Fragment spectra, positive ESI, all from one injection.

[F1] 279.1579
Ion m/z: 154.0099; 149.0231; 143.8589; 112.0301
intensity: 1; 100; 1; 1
ann: -; C8H5O3+; -; -
Identity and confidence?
C16H23O4+; most likely C16H22O4 as [M+H]+. No structure assigned. Likely class: Benzene and substituted derivatives. Estimated probability 0.79. Retention time: 24.9 min.
Chance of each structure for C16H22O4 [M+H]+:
  0.27 Dibutyl phthalate, CCCCOC(=O)c1ccccc1C(=O)OCCCC
  0.06 Diisobutyl phthalate, CC(C)COC(=O)c1ccccc1C(=O)OCC(C)C
  0.05 Octyl hydrogen phthalate, CCCCCCCCOC(=O)c1ccccc1C(=O)O
  0.62 something else

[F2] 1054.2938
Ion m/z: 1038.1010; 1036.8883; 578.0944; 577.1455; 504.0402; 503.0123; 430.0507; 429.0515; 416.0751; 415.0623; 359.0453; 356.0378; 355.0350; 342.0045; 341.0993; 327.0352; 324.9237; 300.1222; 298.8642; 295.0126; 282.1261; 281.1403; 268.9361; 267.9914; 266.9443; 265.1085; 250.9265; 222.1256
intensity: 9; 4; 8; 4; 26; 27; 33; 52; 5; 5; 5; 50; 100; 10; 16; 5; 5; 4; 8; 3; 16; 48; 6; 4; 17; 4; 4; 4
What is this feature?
Reads as siloxane background ion. A better scan would help confirm this. Estimated probability 0.93. Retention time: 25.0 min.

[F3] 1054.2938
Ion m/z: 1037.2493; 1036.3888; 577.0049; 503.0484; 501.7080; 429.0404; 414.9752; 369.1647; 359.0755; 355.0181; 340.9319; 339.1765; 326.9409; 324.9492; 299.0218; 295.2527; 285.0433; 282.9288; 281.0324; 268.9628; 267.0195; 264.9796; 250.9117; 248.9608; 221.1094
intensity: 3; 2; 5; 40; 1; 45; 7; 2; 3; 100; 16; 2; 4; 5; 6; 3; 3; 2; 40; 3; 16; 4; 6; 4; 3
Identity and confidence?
Reads as siloxane background ion. A better scan would help confirm this. Estimated probability 0.93. Retention time: 25.0 min.

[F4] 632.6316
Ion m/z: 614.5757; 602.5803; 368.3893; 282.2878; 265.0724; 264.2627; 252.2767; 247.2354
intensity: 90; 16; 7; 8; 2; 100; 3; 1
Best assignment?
Best ion formula, uncertain: C42H82NO2+. A better scan would help confirm this. Some main peaks are unassigned, so the spectrum may be mixed. Retention time: 25.0 min.

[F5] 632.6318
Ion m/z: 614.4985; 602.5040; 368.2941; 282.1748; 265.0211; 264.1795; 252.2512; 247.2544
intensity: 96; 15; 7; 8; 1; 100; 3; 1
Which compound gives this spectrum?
Reads as inorganic or metal-containing ion. Estimated probability 0.80. Retention time: 25.2 min.

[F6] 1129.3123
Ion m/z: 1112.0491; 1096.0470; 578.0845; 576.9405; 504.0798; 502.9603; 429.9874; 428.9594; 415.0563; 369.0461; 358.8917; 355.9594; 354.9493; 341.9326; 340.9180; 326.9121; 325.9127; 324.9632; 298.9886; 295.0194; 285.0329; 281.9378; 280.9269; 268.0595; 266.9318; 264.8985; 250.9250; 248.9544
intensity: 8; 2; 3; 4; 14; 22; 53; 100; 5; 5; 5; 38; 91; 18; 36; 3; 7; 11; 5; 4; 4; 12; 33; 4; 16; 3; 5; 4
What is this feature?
Reads as siloxane background ion. A better scan would help confirm this. Estimated probability 0.93. Retention time: 25.2 min.

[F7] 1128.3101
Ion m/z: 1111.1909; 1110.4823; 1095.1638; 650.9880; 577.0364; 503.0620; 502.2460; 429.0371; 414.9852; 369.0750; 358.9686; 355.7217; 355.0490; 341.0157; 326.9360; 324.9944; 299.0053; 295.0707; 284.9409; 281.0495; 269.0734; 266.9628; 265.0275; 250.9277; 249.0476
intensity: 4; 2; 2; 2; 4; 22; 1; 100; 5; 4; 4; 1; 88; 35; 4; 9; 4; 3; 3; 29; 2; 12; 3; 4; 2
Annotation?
Reads as siloxane background ion. A better scan would help confirm this. Estimated probability 0.93. Retention time: 25.2 min.

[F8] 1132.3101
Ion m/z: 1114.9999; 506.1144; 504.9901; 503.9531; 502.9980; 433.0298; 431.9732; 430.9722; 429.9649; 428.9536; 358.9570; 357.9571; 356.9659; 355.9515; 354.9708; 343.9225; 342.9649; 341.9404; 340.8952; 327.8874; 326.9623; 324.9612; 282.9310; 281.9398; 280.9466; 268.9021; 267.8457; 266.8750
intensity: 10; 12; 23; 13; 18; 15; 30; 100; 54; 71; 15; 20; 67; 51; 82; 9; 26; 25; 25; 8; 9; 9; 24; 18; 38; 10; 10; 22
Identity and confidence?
Reads as siloxane background ion. A better scan would help confirm this. Estimated probability 0.93. Retention time: 25.3 min.

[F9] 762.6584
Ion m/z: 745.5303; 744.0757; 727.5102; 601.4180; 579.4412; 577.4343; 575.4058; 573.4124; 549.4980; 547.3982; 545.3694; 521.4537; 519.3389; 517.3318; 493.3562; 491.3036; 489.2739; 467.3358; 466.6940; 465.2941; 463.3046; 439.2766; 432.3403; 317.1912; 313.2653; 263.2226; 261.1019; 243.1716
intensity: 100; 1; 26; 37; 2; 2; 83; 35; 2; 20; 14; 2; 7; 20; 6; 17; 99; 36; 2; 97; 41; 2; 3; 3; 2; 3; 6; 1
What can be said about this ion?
The ion is C47H88NO6+. A better scan would help confirm this. Some main peaks are unassigned, so the spectrum may be mixed. Retention time: 25.3 min.

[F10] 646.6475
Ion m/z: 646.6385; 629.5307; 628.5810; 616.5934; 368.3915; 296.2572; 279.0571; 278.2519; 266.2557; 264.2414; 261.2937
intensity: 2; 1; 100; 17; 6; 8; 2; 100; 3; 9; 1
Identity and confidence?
The ion is C43H84NO2+. A better scan would help confirm this. Some main peaks are unassigned, so the spectrum may be mixed. Retention time: 25.3 min.

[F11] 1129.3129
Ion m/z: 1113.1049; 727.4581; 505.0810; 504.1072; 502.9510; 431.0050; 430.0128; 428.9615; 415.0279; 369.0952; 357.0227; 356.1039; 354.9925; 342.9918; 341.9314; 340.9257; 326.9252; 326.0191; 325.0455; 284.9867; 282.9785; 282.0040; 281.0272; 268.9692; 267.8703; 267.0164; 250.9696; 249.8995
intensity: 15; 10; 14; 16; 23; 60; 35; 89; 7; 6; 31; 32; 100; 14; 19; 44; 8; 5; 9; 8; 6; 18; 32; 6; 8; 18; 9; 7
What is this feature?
Reads as siloxane background ion. A better scan would help confirm this. Estimated probability 0.93. Retention time: 25.4 min.

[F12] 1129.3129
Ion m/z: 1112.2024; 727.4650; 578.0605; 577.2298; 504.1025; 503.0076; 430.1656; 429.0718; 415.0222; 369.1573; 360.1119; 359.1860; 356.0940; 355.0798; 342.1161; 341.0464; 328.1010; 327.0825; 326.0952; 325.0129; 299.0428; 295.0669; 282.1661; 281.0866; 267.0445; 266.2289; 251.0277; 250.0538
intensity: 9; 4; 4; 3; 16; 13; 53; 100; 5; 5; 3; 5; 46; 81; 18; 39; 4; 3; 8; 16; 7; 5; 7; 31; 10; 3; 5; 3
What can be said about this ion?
Reads as siloxane background ion. A better scan would help confirm this. Estimated probability 0.93. Retention time: 25.4 min.

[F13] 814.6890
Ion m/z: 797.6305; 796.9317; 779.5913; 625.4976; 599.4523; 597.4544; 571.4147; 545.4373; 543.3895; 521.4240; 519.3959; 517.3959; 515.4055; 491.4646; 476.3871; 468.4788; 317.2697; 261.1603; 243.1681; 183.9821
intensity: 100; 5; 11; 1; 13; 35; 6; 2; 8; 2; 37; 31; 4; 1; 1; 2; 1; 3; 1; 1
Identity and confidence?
The ion is C51H92NO6+. A better scan would help confirm this. Some main peaks are unassigned, so the spectrum may be mixed. Retention time: 25.5 min.

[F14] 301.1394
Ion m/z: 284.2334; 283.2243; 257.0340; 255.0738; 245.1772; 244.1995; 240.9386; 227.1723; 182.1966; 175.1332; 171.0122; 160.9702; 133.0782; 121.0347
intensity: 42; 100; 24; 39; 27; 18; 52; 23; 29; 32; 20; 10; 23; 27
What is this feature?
Best ion formula, uncertain: C16H22NaO4+. A better scan would help confirm this. Retention time: 25.5 min.

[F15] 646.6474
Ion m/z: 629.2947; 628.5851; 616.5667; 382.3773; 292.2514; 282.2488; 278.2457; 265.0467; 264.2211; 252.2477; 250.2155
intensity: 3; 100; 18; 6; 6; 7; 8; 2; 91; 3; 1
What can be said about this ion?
Best ion formula, uncertain: C43H84NO2+. A better scan would help confirm this. Some main peaks are unassigned, so the spectrum may be mixed. Retention time: 25.5 min.

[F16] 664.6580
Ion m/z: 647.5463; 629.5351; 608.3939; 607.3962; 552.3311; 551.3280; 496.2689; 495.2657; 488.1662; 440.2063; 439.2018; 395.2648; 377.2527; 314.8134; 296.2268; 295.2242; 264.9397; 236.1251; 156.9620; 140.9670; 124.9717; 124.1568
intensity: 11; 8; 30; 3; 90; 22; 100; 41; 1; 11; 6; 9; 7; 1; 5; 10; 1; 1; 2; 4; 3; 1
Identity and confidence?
Best ion formula, uncertain: C43H86NO3+. Some main peaks are unassigned, so the spectrum may be mixed. Retention time: 25.5 min.

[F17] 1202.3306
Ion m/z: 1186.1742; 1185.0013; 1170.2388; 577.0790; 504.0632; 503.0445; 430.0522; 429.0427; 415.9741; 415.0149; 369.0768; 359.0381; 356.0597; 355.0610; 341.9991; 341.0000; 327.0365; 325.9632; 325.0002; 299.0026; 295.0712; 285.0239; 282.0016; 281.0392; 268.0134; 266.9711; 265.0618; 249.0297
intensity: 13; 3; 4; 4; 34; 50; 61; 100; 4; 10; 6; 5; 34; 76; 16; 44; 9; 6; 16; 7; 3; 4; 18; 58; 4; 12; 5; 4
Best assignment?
Reads as siloxane background ion. A better scan would help confirm this. Estimated probability 0.93. Retention time: 25.6 min.

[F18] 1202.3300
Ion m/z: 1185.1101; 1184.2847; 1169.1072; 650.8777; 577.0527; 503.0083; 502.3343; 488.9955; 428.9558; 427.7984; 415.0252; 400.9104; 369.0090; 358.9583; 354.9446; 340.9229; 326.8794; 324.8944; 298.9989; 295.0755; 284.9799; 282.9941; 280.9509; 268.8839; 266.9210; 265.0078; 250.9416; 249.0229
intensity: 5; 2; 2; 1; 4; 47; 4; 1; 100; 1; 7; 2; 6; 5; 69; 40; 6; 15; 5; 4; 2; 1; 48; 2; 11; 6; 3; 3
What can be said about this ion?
Reads as siloxane background ion. A better scan would help confirm this. Estimated probability 0.93. Retention time: 25.6 min.

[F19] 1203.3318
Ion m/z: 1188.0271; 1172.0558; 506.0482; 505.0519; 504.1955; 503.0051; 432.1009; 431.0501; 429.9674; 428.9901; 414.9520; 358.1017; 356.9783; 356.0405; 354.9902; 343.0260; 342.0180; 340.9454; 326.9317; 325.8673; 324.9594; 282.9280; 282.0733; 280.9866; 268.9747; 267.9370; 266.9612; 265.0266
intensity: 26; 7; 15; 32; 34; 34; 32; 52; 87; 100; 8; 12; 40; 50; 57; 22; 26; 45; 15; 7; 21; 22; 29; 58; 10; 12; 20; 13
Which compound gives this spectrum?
Reads as siloxane background ion. A better scan would help confirm this. Estimated probability 0.93. Retention time: 25.6 min.

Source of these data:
Sample origin: Homo sapiens
Mass spectrometer: LTQ Velos ETD
Preparation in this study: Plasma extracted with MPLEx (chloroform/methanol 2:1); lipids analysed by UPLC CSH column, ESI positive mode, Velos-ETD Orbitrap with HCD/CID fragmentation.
Run details: material: blood plasma; clinical group: undiagnosed disease network participant (proband or relative); method: LC-MS/MS lipidomics, positive mode
Study: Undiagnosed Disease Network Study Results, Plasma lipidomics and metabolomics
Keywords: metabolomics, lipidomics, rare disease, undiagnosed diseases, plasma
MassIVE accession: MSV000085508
